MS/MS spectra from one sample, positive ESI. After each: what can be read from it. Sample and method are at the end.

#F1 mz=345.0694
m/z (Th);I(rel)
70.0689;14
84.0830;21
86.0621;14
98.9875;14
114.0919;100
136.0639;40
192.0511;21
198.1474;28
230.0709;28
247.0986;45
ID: Low-mass fragments fit 86.0621 C4H8NO+, 84.0830 C5H10N+. Often a marker: 84.0830 (lysine or pipecolate immonium); isomers are possible. No confident formula. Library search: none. RT = 7.1 min

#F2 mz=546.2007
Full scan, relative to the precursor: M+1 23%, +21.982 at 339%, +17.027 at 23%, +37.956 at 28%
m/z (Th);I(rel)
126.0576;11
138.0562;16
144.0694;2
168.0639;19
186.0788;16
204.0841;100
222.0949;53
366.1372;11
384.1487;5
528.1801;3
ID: Assigned ions: 222.0949 C15H12NO+, 204.0841 C15H10N+, 186.0788 C8H12NO4+, 138.0562 C7H8NO2+. Tentatively beta-Galp-(1->4)-Glcp-(1->3)-GalpNAc, CC(=O)NC1C(O)OC(CO)C(O)C1OC1OC(CO)C(OC2OC(CO)C(O)C(O)C2O)C(O)C1O or a related isomer (C20H35NO16, [M+H]+). Confidence 0.52. RT = 7.1 min

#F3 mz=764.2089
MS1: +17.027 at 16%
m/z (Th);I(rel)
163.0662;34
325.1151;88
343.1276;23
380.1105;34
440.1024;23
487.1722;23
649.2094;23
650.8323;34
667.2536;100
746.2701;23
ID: Tentative composition C24H46NO24S+. Confidence 0.58. RT = 7.1 min

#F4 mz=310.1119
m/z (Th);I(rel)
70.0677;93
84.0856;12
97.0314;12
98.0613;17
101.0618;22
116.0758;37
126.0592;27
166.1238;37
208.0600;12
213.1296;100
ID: Low-mass fragments fit 101.0618 C5H9O2+. No confident formula. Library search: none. RT = 7.1 min

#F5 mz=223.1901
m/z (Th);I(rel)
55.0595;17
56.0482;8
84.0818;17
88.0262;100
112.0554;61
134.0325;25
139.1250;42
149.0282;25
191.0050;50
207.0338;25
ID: Low-mass fragments fit 84.0818 C5H10N+. Often a marker: 84.0818 (lysine or pipecolate immonium); isomers are possible. No confident formula. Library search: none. RT = 7.2 min

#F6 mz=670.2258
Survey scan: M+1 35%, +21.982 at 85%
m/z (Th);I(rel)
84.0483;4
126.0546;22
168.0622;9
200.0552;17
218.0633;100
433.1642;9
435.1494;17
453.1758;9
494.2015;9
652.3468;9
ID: Formula candidates: C37H36NO11+ (score 0.18, explains 83%). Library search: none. RT = 7.1 min

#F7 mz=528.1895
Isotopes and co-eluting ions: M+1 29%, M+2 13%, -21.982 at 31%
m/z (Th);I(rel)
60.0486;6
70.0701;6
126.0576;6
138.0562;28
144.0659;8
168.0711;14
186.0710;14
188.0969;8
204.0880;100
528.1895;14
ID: Precursor loses C12H20O10 to 204.0880. Peaks explained: 204.0880 C8H14NO5+, 144.0659 C6H10NO3+, 138.0562 C7H8NO2+. C20H34NO15+; most likely C20H33NO15 as [M+H]+. No structure assigned. Confidence 0.79. RT = 7.1 min

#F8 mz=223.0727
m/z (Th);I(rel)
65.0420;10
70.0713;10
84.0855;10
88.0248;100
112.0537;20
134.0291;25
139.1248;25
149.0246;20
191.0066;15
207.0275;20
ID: Tentative composition C7H15N2O4S+. Some main peaks are unassigned, so the spectrum may be mixed. RT = 7.2 min

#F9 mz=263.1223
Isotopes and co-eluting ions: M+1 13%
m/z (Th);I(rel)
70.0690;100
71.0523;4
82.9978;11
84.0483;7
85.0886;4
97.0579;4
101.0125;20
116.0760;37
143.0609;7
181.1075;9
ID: Assigned ions: 181.1075 C7H17O5+, 143.0609 C9H7N2+, 82.9978 H3O5+. Tentative composition C10H19N2O6+. Some main peaks are unassigned, so the spectrum may be mixed. RT = 7.2 min

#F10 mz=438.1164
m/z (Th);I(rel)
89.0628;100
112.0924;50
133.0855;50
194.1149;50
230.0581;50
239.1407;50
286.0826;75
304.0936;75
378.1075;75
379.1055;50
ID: No confident formula. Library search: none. RT = 7.2 min

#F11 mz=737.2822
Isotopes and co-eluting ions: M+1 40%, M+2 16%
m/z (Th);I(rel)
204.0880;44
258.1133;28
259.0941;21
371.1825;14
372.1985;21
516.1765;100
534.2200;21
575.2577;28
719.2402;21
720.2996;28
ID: Formula candidates: C39H49N2O8S2+ (score 0.11, explains 91%). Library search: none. RT = 7.2 min

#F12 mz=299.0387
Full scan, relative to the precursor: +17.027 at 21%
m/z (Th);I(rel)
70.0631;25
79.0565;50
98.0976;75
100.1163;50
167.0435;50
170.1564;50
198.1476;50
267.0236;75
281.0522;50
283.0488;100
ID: Low-mass fragments fit 98.0976 C6H12N+. No confident formula. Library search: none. RT = 7.1 min

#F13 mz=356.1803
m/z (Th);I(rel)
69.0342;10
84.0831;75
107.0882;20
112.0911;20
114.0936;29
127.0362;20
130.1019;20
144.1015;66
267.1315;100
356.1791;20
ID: Low-mass fragments fit 114.0936 C6H12NO+. No confident formula. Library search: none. RT = 7.2 min

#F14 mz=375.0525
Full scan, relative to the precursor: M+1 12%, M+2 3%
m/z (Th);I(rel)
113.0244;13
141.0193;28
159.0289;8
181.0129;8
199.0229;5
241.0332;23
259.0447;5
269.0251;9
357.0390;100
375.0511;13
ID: Peaks explained: 241.0332 C8H10NaO7+, 199.0229 C6H8NaO6+, 141.0193 C6H5O4+, 113.0244 C5H5O3+. C12H16NaO12+; most likely C12H16O12 as [M+Na]+. No structure assigned. RT = 7.2 min

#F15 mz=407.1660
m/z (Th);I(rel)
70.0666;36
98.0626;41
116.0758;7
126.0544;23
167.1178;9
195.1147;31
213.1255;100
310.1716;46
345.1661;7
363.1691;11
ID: Tentative composition C16H27N2O10+. This ion alone may not settle the call. Confidence 0.68. RT = 7.2 min

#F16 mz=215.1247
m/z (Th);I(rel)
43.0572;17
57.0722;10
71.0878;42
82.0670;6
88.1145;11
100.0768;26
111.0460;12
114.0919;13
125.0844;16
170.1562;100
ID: Low-mass fragments fit 82.0670 C5H8N+. No confident formula. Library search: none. RT = 7.1 min

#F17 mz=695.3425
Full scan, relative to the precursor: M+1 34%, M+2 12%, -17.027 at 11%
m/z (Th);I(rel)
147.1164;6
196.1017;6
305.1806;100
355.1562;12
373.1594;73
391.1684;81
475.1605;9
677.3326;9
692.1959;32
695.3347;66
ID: Formula candidates: C40H47N4O7+ (score 0.09, explains 81%). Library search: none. RT = 7.1 min

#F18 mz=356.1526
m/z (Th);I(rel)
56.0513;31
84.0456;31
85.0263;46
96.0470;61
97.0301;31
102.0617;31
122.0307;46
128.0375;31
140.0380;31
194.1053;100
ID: Precursor loses C6H10O5 to 194.1053. Low-mass fragments fit 84.0456 C4H6NO+, 56.0513 C3H6N+. Often a marker: 84.0456 (glutamate or glutamine fragment); isomers are possible. No confident formula. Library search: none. RT = 7.1 min

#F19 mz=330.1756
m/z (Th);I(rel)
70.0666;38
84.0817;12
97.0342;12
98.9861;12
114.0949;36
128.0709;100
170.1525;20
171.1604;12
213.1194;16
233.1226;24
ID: Low-mass fragments fit 171.1604 C8H19N4+, 84.0817 C5H10N+, 70.0666 C4H8N+. Often a marker: 70.0666 (proline immonium); isomers are possible. No confident formula. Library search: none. RT = 7.1 min

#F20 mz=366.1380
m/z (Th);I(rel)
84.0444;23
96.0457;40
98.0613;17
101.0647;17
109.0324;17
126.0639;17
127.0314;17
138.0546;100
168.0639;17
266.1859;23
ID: Fragment formulas: 138.0546 C7H8NO2+, 96.0457 C5H6NO+. C14H24NO10+; most likely C14H23NO10 as [M+H]+. No structure assigned. Confidence 0.80. RT = 7.1 min

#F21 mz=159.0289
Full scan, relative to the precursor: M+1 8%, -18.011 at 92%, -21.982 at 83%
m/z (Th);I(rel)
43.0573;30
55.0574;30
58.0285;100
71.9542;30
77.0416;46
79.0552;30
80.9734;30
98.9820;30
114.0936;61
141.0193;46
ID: Precursor loses H2O to 141.0193. No confident formula. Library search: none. RT = 7.1 min

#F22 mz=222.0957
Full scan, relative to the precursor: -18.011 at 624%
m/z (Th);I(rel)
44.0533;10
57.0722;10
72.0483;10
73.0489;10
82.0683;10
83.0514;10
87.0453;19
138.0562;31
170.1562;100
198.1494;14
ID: Tentative composition C8H16NO6+. This spectrum alone may not be enough to confirm it. Some main peaks are unassigned, so the spectrum may be mixed. RT = 7.1 min

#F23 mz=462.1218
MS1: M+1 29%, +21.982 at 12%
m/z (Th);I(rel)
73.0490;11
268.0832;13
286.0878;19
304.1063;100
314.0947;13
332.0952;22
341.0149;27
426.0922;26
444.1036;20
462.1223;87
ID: No confident formula. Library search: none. RT = 7.1 min

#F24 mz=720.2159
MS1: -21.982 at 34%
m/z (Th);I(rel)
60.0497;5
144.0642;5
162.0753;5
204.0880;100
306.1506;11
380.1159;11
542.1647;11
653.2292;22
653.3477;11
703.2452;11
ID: Fragment formulas: 542.1647 C16H32NO19+, 380.1159 C21H18NO6+, 306.1506 C20H20NO2+, 204.0880 C8H14NO5+. C26H42NO22+; most likely C26H41NO22 as [M+H]+. No structure assigned. Confidence 0.73. RT = 7.2 min.
Structure candidates for C26H41NO22 [M+H]+, most likely first: CC(=O)NC1C(OC2C(C(=O)O)OC(OC3C(CO)OC(CO)C3O)C(O)C2O)OC(CO)C(OC2OC(C(=O)O)C(O)C(O)C2O)C1O, p=0.38; none of these, p=0.62

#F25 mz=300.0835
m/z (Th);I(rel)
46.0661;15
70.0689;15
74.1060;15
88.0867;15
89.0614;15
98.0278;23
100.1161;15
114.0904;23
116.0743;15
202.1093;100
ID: Precursor loses H3PO4 to 202.1093. Main product ions: 202.1093 C9H16NO4+, 89.0614 C4H9O2+, 46.0661 C2H8N+. C9H19NO8P+; most likely C9H18NO8P as [M+H]+. No structure assigned. RT = 7.2 min

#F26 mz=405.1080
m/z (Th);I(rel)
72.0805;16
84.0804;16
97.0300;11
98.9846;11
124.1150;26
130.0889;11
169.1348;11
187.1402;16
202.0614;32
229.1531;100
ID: Low-mass fragments fit 130.0889 C6H12NO2+, 84.0804 C5H10N+, 72.0805 C4H10N+. Often a marker: 84.0804 (lysine or pipecolate immonium); isomers are possible. No confident formula. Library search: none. RT = 7.2 min

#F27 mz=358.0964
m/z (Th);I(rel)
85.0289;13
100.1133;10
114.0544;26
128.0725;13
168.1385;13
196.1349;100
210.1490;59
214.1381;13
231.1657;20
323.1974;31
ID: Low-mass fragments fit 100.1133 C6H14N+. No confident formula. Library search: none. The spectrum may be mixed. RT = 7.1 min

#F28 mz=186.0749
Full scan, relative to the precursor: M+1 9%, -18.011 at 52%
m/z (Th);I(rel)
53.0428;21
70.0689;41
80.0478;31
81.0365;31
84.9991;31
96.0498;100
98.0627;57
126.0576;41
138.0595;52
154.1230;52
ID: The ion is C8H12NO4+. Some main peaks are unassigned, so the spectrum may be mixed. RT = 7.1 min

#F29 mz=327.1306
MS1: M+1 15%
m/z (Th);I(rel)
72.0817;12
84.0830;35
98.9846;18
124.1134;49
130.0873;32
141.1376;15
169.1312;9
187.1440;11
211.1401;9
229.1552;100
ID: Precursor loses H3PO4 to 229.1552. Low-mass fragments fit 124.1134 C8H14N+, 84.0830 C5H10N+, 72.0817 C4H10N+. Often a marker: 84.0830 (lysine or pipecolate immonium); isomers are possible. No confident formula. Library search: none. RT = 7.2 min

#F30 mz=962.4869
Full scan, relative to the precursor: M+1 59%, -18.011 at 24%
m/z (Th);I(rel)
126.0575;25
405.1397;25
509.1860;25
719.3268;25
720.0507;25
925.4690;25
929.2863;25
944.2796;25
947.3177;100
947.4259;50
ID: Low-mass fragments fit 126.0575 C6H8NO2+. No confident formula. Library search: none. RT = 7.2 min

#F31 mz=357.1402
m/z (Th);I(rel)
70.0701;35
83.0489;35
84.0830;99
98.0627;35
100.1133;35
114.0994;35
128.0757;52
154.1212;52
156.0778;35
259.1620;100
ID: Low-mass fragments fit 100.1133 C6H14N+, 84.0830 C5H10N+. Often a marker: 84.0830 (lysine or pipecolate immonium); isomers are possible. No confident formula. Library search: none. RT = 7.1 min

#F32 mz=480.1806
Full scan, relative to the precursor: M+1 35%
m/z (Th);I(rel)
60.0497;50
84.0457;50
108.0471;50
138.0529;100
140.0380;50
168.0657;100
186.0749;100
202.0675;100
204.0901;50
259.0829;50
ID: Low-mass fragments fit 84.0457 C4H6NO+. Often a marker: 84.0457 (glutamate or glutamine fragment); isomers are possible. No confident formula. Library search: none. RT = 7.1 min

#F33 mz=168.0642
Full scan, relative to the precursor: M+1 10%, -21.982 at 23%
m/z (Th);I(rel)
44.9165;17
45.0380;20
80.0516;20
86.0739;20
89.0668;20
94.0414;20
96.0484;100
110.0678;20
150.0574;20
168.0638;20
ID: The ion is C8H10NO3+. This ion alone may not settle the call. Some main peaks are unassigned, so the spectrum may be mixed. RT = 7.1 min

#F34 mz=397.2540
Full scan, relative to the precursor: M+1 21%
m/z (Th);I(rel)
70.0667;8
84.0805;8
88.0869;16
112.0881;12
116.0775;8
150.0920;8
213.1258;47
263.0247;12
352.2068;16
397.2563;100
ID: Low-mass fragments fit 88.0869 C3H10N3+, 84.0805 C5H10N+, 70.0667 C4H8N+. Often a marker: 84.0805 (lysine or pipecolate immonium), 70.0667 (proline immonium); isomers are possible. No confident formula. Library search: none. RT = 7.2 min

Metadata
Source: Haliotis discus hannai
Mass spectrometer: ABI Sciex 5600 TripleTOF
Method: positive ion mode, HILIC
Treatment: 31 °C acute heat for 3 hours
Material: hepatopancreas
Acclimation: 30 °C for 62 days
This injection: heat exposure: group H exposure to 31°C for 3hours; chromatography: HILIC; Acquity UPLC BEH Amide (100 x 2.1mm, 1.7µm)
Dataset: Metabolomics Adaptation of Juvenile Pacific Abalone Haliotis discus hannai to Heat Stress
Accession: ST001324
